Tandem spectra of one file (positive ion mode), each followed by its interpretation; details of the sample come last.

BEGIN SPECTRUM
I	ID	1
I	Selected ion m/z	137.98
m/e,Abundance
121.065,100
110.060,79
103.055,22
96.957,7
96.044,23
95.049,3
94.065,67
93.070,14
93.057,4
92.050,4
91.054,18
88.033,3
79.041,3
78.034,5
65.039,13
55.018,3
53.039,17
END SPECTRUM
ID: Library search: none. Formula: undetermined. Observed at 10.4 min.

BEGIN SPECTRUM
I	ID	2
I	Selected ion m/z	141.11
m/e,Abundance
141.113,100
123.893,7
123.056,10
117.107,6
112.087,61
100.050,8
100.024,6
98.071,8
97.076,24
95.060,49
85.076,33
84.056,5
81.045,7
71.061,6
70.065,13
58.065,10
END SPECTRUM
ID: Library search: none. Formula: undetermined. Fragments with one fitting formula: 58.065 C3H8N+. Observed at 10.5 min.

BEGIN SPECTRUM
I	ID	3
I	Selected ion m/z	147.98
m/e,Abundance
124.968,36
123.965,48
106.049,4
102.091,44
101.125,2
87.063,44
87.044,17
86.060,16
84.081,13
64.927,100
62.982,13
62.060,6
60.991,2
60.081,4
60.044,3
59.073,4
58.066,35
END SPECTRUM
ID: Reads as inorganic or metal-containing ion. This scan alone may not settle the call. Estimated probability 0.78. Observed at 10.4 min.

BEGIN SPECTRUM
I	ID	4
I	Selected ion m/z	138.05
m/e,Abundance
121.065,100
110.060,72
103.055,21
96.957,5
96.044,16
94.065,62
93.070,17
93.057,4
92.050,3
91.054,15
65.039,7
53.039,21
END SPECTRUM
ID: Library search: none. Formula: undetermined. Fragments with one fitting formula: 93.070 C7H9+, 91.054 C7H7+, 65.039 C5H5+. Possible markers: 91.054 (benzyl or tropylium). Observed at 10.4 min.

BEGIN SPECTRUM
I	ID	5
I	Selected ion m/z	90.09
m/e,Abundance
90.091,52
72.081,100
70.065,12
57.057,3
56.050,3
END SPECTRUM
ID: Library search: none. Formula: undetermined. Fragments with one fitting formula: 72.081 C4H10N+. Observed at 10.4 min.

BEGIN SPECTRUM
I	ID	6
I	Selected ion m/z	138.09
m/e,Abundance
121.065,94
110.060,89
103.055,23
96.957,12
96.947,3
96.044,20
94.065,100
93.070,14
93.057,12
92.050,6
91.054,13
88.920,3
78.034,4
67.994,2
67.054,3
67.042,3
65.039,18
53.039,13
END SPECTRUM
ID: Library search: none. Formula: undetermined. Fragments with one fitting formula: 121.065 C8H9O+, 110.060 C6H8NO+, 96.044 C5H6NO+, 94.065 C6H8N+, 93.070 C7H9+, 92.050 C6H6N+, 91.054 C7H7+, 65.039 C5H5+, 53.039 C4H5+. Observed at 10.4 min.

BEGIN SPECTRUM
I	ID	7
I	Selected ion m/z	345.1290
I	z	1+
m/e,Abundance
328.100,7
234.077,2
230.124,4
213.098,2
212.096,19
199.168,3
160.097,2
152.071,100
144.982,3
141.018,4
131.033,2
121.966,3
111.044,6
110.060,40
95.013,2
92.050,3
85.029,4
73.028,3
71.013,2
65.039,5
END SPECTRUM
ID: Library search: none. Formula: undetermined. Fragments with one fitting formula: 152.071 C8H10NO2+, 111.044 C6H7O2+, 110.060 C6H8NO+, 65.039 C5H5+. Observed at 10.4 min.

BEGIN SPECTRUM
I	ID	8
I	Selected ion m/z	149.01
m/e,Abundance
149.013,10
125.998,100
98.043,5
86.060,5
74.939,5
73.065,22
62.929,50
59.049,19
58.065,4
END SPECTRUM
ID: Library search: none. Formula: undetermined. Observed at 10.4 min.

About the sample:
Species: Homo sapiens
Instrument: Q Exactive
Preparation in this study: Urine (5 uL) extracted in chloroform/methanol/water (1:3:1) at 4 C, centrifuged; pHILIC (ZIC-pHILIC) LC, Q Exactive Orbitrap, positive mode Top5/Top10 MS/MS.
Smoking: NonSmoker
Clinical group: resistant hypertension patients
Material: urine
Method: pHILIC, Q Exactive, positive mode MS/MS
Extract: chloroform/methanol/water (1:3:1)
Study: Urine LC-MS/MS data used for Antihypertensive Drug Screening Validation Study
